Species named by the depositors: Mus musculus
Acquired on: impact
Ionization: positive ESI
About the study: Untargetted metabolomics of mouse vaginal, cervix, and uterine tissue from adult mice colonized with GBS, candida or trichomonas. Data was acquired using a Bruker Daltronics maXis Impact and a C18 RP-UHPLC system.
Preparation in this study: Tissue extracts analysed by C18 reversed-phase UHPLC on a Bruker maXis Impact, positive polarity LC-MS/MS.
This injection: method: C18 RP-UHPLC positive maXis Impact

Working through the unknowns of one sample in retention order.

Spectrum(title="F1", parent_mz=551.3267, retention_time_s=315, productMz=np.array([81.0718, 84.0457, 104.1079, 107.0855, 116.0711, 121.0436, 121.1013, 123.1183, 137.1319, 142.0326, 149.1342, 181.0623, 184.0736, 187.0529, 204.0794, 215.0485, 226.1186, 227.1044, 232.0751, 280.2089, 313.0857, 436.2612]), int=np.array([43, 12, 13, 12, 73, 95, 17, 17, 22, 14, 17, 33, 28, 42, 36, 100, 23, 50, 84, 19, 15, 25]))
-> Low-mass fragments fit 121.1013 C9H13+, 116.0711 C5H10NO2+, 107.0855 C8H11+, 104.1079 C5H14NO+. No confident formula. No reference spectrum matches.

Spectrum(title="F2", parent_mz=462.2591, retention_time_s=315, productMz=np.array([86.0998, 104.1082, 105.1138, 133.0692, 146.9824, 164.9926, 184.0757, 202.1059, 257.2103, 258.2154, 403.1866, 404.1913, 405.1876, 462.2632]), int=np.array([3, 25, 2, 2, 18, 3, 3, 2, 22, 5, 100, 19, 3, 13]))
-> Probably LPC 12:0, C20H42NO7P, as [M+Na]+. This ion alone may not settle the call.
Peak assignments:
  104.1082: C5H14NO+
  146.9824: C2H5NaO4P+
  403.1866: C17H33NaO7P+ (C3H9N lost)
  462.2632: C20H42NNaO7P+ precursor

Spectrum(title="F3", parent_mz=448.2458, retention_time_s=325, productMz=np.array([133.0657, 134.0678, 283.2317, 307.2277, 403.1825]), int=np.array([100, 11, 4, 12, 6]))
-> Tentative composition C24H30N7O2+.
Peak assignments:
  133.0657: C9H9O+
